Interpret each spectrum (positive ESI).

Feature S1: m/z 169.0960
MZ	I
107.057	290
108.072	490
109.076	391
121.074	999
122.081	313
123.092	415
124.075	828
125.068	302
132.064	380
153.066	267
Best ion formula, uncertain: C8H13N2O2+. Confidence 0.53. It comes off at 171 s.
Peaks: 153.066: C7H9N2O2+ (loss of CH4) | 124.075: C7H10NO+ (loss of CH3NO) | 123.092: C7H11N2+ (loss of CH2O2) | 121.074: C7H9N2+ (loss of CH4O2) | 109.076: C6H9N2+ (loss of C2H4O2)

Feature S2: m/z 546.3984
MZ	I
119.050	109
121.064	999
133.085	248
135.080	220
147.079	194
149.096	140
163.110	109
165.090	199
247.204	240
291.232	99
Tentatively CCCCCCCCCc1ccc(OCCOCCOCCOCCOCCOCCOCCO)cc1 (C29H52O8, [M+NH4]+). Confidence 0.53. It comes off at 1067 s.
Peaks: 291.232: C19H31O2+ | 247.204: C17H27O+ | 165.090: C10H13O2+ | 163.110: C11H15O+ | 149.096: C10H13O+ | 147.079: C10H11O+ | 135.080: C9H11O+ | 121.064: C8H9O+ | 119.050: C8H7O+
Possible structures for C29H52O8 [M+NH4]+ (probability): 53% CCCCCCCCCc1ccc(OCCOCCOCCOCCOCCOCCOCCO)cc1 | 5% CCCCCCCCCc1ccccc1OCCOCCOCCOCCOCCOCCOCCO | 42% something else

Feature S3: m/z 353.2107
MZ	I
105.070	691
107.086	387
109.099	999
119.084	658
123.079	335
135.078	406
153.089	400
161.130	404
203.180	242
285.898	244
Best ion formula, uncertain: C23H29O3+. Some main peaks are unassigned, so the spectrum may be mixed. It comes off at 945 s.

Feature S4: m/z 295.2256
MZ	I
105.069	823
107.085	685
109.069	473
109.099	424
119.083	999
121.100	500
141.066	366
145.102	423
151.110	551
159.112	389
By mass alone: 107.085 C8H11+, 105.069 C8H9+. Formula: undetermined. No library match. It comes off at 801 s.

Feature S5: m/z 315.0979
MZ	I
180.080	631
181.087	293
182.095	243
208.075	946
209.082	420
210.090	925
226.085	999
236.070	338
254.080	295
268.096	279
Best ion formula, uncertain: C16H15N2O5+. Confidence 0.70. It comes off at 629 s.
Peaks: 254.080: C15H12NO3+ (loss of CH3NO2) | 236.070: C15H10NO2+ (loss of CH5NO3) | 226.085: C14H12NO2+ (loss of C2H3NO3) | 210.090: C14H12NO+ | 208.075: C14H10NO+ | 182.095: C13H12N+ | 180.080: C13H10N+
Possible structures (probability): 16% COC(=O)C1=C(C)NC(C)=C(C(=O)O)C1c1cccc([N+](=O)[O-])c1 as [M+H-H2O]+ | 8% COC(=O)c1cc(-c2cccc([N+](=O)[O-])c2)c(=O)n2c1CCC2 as [M+H]+ | 3% COC(=O)c1c(C)nc(C)c(C=O)c1-c1cccc([N+](=O)[O-])c1 as [M+H]+ (in silico) | 73% something else

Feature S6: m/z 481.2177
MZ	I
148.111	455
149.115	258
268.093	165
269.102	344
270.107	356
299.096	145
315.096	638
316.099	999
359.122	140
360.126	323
By mass alone: 148.111 C10H14N+. Formula: undetermined. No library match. It comes off at 650 s.

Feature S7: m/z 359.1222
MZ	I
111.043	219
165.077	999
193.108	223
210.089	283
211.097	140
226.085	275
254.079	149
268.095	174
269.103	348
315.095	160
Best ion formula, uncertain: C18H19N2O6+. Class: Benzene and substituted derivatives. Confidence 0.79. It comes off at 640 s.
Peaks: 315.095: C16H15N2O5+ (loss of C2H4O) | 268.095: C16H14NO3+ (loss of C2H5NO3) | 254.079: C15H12NO3+ | 226.085: C14H12NO2+ | 211.097: C11H15O4+ | 210.089: C14H12NO+ | 111.043: C6H7O2+
Possible structures (probability): 30% COC(=O)C1=C(C)NC(C)=C(C(=O)OCCO)C1c1cccc([N+](=O)[O-])c1 as [M+H-H2O]+ | 4% CCOC(=O)c1c(C)nc(C)c(C(=O)OC)c1-c1cccc([N+](=O)[O-])c1 as [M+H]+ | 66% something else

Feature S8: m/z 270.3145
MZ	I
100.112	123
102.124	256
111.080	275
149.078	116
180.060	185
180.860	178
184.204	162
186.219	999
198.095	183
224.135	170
Best ion formula, uncertain: C18H40N+. It comes off at 864 s.

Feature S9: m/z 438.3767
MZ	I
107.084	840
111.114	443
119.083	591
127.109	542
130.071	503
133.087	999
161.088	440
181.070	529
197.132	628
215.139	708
Formula: undetermined. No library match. It comes off at 1131 s.

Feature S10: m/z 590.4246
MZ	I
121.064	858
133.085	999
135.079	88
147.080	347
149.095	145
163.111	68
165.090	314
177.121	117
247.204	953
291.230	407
Formula candidates: C31H60NO9+ (score 0.52, explains 93%). If C31H60NO9+: assigned ions: 291.230 C19H31O2+, 247.204 C17H27O+, 165.090 C10H13O2+, 163.111 C11H15O+, 149.095 C10H13O+, 147.080 C10H11O+, 135.079 C9H11O+, 121.064 C8H9O+. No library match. It comes off at 1035 s.

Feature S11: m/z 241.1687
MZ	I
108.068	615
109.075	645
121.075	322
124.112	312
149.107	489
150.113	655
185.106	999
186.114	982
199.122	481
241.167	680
Best ion formula, uncertain: C16H21N2+. Confidence 0.67. It comes off at 542 s.
Peaks: 241.167: C16H21N2+ (precursor) | 199.122: C13H15N2+ (loss of C3H6) | 185.106: C12H13N2+ (loss of C4H8) | 149.107: C9H13N2+ (loss of C7H8) | 124.112: C8H14N+ | 121.075: C7H9N2+ | 109.075: C6H9N2+

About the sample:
Source given for the study: Environmental
Instrument: Agilent 6545 LC/Q-TOF
Medium: GAM medium
Treatment: Nicardipine
Study: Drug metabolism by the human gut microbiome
